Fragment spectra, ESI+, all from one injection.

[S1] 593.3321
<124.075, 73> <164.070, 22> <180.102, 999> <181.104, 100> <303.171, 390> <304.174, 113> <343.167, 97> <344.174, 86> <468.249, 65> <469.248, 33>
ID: [M+H]+ of C33H44N4O6; best candidate, uncertain: Urobilinogen, CCC1=C(C)C(Cc2[nH]c(Cc3[nH]c(CC4NC(=O)C(C)=C4CC)c(C)c3CCC(=O)O)c(CCC(=O)O)c2C)NC1=O. Class: Tetrapyrroles and derivatives. Elutes at 325 s.
Fragment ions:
  180.102 C10H14NO2+
  303.171 C17H23N2O3+
  343.167 C19H23N2O4+
  468.249 C26H34N3O5+ (loss of C7H11NO)
Structure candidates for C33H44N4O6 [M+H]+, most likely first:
  Urobilinogen, CCC1=C(C)C(Cc2[nH]c(Cc3[nH]c(CC4NC(=O)C(C)=C4CC)c(C)c3CCC(=O)O)c(CCC(=O)O)c2C)NC1=O (0.69)
  CCC1=C(C)C(Cc2[nH]c(Cc3[nH]c(CC4NC(=O)C(CC)=C4C)c(C)c3CCC(=O)O)c(CCC(=O)O)c2C)NC1=O (0.06)
  none of these (0.25)

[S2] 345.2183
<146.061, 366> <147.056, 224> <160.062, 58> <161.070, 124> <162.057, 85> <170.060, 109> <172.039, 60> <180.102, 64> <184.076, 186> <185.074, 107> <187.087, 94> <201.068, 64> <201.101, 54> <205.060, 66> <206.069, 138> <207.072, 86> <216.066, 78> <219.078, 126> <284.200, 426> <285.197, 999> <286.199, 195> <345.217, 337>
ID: Ion C20H29N2O3+, likely [M+H]+ of C20H28N2O3; structure open. Elutes at 328 s.
Fragment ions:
  146.061 C9H8NO+ (loss of C11H21NO2)
  147.056 C8H7N2O+ (loss of C12H22O2)
  172.039 C10H6NO2+ (loss of C10H23NO)
  180.102 C10H14NO2+ (loss of C10H15NO)
  184.076 C12H10NO+ (loss of C8H19NO2)
  187.087 C11H11N2O+ (loss of C9H18O2)
  201.068 C11H9N2O2+ (loss of C9H20O)
  206.069 C10H10N2O3+•
  216.066 C12H10NO3+ (loss of C8H19N)
  219.078 C11H11N2O3+ (loss of C9H18)
  285.197 C18H25N2O+ (loss of C2H4O2)
  345.217 C20H29N2O3+ precursor

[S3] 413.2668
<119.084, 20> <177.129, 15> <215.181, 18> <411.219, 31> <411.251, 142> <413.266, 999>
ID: The ion is C24H38NaO4+. Elutes at 337 s.

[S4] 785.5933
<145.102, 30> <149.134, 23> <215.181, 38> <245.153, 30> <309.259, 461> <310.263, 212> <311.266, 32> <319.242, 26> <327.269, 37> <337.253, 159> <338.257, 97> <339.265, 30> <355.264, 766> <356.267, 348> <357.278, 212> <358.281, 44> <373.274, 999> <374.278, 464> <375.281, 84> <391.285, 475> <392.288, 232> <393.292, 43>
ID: Ion formula probably C48H81O8+. Elutes at 345 s.
Fragment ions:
  309.259 C23H33+
  337.253 C24H33O+
  355.264 C24H35O2+
  373.274 C24H37O3+
  391.285 C24H39O4+

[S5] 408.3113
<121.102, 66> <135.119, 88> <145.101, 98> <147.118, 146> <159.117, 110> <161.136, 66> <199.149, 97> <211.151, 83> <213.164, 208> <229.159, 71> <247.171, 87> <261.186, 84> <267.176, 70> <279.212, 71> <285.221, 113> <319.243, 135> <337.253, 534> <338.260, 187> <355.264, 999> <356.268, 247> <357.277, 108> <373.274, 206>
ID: Tentatively 7alpha-hydroxy-3-oxo-5beta-cholan-24-oate, CC(CCC(=O)O)C1CCC2C3C(O)CC4CC(=O)CCC4(C)C3CCC12C or a related isomer (C24H38O4, [M+NH4]+). Class: Steroids and steroid derivatives. Elutes at 369 s.
Fragment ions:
  121.102 C9H13+
  145.101 C11H13+
  147.118 C11H15+
  159.117 C12H15+
  199.149 C15H19+
  213.164 C16H21+ (loss of C8H21NO4)
  247.171 C16H23O2+ (loss of C8H19NO2)
  261.186 C17H25O2+ (loss of C7H17NO2)
  279.212 C21H27+ (loss of C3H15NO4)
  319.243 C24H31+ (loss of H11NO4)
  337.253 C24H33O+ (loss of H9NO3)
  338.260 C24H34O+•
  355.264 C24H35O2+ (loss of 2 H2O + NH3)
  373.274 C24H37O3+ (loss of H2O + NH3)
Structure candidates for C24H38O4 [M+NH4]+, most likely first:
  7alpha-hydroxy-3-oxo-5beta-cholan-24-oate, CC(CCC(=O)O)C1CCC2C3C(O)CC4CC(=O)CCC4(C)C3CCC12C (0.40)
  12alpha-hydroxy-3-oxo-5beta-cholan-24-oate, CC(CCC(=O)O)C1CCC2C3CCC4CC(=O)CCC4(C)C3CC(O)C12C (0.24)
  3beta-Hydroxy-11-oxo-5beta-cholan-24-oic Acid, CC(CCC(=O)O)C1CCC2C3CCC4CC(O)CCC4(C)C3C(=O)CC12C (0.06)
  CC(CCC(=O)O)C1CCC2C3CC(=O)C4CC(O)CCC4(C)C3CCC12C (0.05)
  none of these (0.25)

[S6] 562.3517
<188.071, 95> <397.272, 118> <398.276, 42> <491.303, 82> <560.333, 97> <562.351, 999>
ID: Likely Phe-DCA, CC(CCC(=O)NC(Cc1ccccc1)C(=O)O)C1CCC2C3CCC4CC(O)CCC4(C)C3CC(O)C12C or a close isomer (C33H49NO5, [M+Na]+). Class: Steroids and steroid derivatives. Elutes at 384 s.
Fragment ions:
  188.071 C11H10NO2+
  397.272 C24H38NaO3+ (loss of C9H11NO2)
  562.351 C33H49NNaO5+ precursor
Structure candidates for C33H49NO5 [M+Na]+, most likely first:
  Phe-DCA, CC(CCC(=O)NC(Cc1ccccc1)C(=O)O)C1CCC2C3CCC4CC(O)CCC4(C)C3CC(O)C12C (0.10)
  CC(CCC(=O)NC(Cc1ccccc1)C(=O)O)C1CCC2C3C(O)CC4CCCCC4(C)C3CC(O)C12C (in silico) (0.03)
  none of these (0.87)

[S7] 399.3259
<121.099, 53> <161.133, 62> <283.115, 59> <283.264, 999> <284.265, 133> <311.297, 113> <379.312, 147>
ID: Ion formula probably C27H43O2+. Class: Steroids and steroid derivatives. A better scan would help confirm this. Elutes at 407 s.
Fragment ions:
  161.133 C12H17+
  283.264 C18H35O2+ (loss of C9H8)
  311.297 C20H39O2+ (loss of C7H4)
Structure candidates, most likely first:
  Calcitriol, C=C1C(=CC=C2CCCC3(C)C2CCC3C(C)CCCC(C)(C)O)CC(O)CC1O as [M+H-H2O]+ (0.26)
  Tacalcitol, C=C1C(=CC=C2CCCC3(C)C2CCC3C(C)CCC(O)C(C)C)CC(O)CC1O as [M+H-H2O]+ (0.07)
  CC(=CCC(=O)C(C)C1CCC2C3CC=C4CCCCC4(C)C3CCC12C)CO as [M+H]+ (0.05)
  CC(C)C(=O)C=CC(C)C1CCC2C3CC=C4CC(O)CCC4(C)C3CCC12C as [M+H]+ (0.04)
  none of these (0.58)

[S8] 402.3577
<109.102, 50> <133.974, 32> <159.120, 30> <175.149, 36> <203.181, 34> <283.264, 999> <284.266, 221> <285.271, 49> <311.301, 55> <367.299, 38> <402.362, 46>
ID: Tentatively 2-hexadecanoyloxyethyl-bis(2-hydroxyethyl)-methylazanium, CCCCCCCCCCCCCCCC(=O)OCC[N+](C)(CCO)CCO or a related isomer (C23H48NO4, [M]+). Elutes at 408 s.
Fragment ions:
  109.102 C8H13+
  283.264 C18H35O2+ (loss of C5H13NO2)
  402.362 C23H48NO4+ precursor
Structure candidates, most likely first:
  2-hexadecanoyloxyethyl-bis(2-hydroxyethyl)-methylazanium, CCCCCCCCCCCCCCCC(=O)OCC[N+](C)(CCO)CCO as [M]+ (0.69)
  2-[2-[2-(methylamino)ethoxy]ethoxy]ethyl hexadecanoate, CCCCCCCCCCCCCCCC(=O)OCCOCCOCCNC as [M+H]+ (0.05)
  none of these (0.26)

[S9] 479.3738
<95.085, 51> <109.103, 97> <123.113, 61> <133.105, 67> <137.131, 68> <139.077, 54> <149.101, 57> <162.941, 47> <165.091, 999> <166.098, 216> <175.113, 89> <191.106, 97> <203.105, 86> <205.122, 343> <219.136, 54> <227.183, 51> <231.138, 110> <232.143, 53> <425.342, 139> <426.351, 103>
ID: Ion C29H51O5+, likely [M+H]+ of C29H50O5; structure open. Class: Prenol lipids. A better scan would help confirm this. Elutes at 411 s.
Fragment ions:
  95.085 C7H11+
  165.091 C10H13O2+
  175.113 C12H15O+
  231.138 C15H19O2+
  425.342 C29H45O2+ (loss of 3 H2O)
  426.351 C29H46O2+•
Structure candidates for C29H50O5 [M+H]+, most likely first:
  Cc1c(C)c2c(c(C)c1O)CCC(C)(CCCC(C)CCCC(C)(O)CCC(O)C(C)(C)O)O2 (0.41)
  Cc1c(C)c2c(c(C)c1O)CCC(C)(CCCC(CO)CCCC(CO)CCCC(C)CO)O2 (0.08)
  CCC(O)C(O)CCC(C)(O)CCCC(C)CCCC1(C)CCc2c(C)c(O)c(C)c(C)c2O1 (0.06)
  none of these (0.45)

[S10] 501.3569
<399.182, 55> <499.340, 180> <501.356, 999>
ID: The ion is C29H50NaO5+. Another ion of the same compound would help confirm this. Elutes at 435 s.

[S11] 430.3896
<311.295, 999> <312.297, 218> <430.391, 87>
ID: Ion formula probably C25H52NO4+. Elutes at 446 s.
Fragment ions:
  311.295 C20H39O2+ (loss of C5H13NO2)
  430.391 C25H52NO4+ precursor
Structure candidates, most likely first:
  bis(2-hydroxyethyl)-methyl-(2-octadecanoyloxyethyl)azanium, CCCCCCCCCCCCCCCCCC(=O)OCC[N+](C)(CCO)CCO as [M]+ (0.23)
  2-(2-prop-2-enoxyethoxy)ethyl octadecanoate, C=CCOCCOCCOC(=O)CCCCCCCCCCCCCCCCC as [M+NH4]+ (0.07)
  none of these (0.70)

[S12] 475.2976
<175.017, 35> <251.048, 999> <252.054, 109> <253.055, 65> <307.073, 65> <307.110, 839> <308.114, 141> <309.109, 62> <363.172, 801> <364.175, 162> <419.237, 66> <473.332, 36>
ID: Ion C28H44O4P+, likely [M+H]+ of C28H43O4P; structure open. Class: Organic phosphoric acids and derivatives. Elutes at 506 s.
Fragment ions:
  251.048 C12H12O4P+
  307.110 C16H20O4P+ (loss of C12H24)
  363.172 C20H28O4P+ (loss of C8H16)
  419.237 C24H36O4P+ (loss of C4H8)
Structure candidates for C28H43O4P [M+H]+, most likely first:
  bis(2,4-ditert-butylphenyl) hydrogen phosphate, CC(C)(C)c1ccc(OP(=O)(O)Oc2ccc(C(C)(C)C)cc2C(C)(C)C)c(C(C)(C)C)c1 (0.30)
  bis(2,6-ditert-butylphenyl) hydrogen phosphate, CC(C)(C)c1cccc(C(C)(C)C)c1OP(=O)(O)Oc1c(C(C)(C)C)cccc1C(C)(C)C (0.07)
  CC(C)(C)CC(C)(C)c1ccc(OP(=O)(O)Oc2ccc(C(C)(C)CC(C)(C)C)cc2)cc1 (0.04)
  bis(3,5-ditert-butylphenyl) hydrogen phosphate, CC(C)(C)c1cc(OP(=O)(O)Oc2cc(C(C)(C)C)cc(C(C)(C)C)c2)cc(C(C)(C)C)c1 (0.03)
  none of these (0.56)

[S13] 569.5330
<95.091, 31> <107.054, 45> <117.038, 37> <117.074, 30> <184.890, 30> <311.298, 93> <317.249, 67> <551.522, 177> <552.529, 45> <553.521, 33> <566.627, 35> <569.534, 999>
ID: Likely inorganic or metal-containing ion. A better scan would help confirm this. Elutes at 507 s.

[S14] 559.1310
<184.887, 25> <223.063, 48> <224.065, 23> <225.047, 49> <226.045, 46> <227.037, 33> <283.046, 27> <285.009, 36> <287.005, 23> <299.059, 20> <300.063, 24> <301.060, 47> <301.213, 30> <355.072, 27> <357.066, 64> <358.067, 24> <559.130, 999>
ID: Likely siloxane background ion. A better scan would help confirm this. Elutes at 509 s.

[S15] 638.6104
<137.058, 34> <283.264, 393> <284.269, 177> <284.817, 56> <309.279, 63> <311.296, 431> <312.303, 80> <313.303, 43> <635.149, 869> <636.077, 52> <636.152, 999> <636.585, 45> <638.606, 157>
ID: Ion formula probably C40H80NO4+. A better scan would help confirm this. Some main peaks are unassigned, so the spectrum may be mixed. Elutes at 543 s.

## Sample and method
Organism or sample type: Acinonyx jubatus
Mass spectrometer: maXis
Extract: 50% methanol
Treatment: diet transition phase 1
Material: feces
Method: C18 UHPLC, maXis Q-TOF, positive mode
Dataset: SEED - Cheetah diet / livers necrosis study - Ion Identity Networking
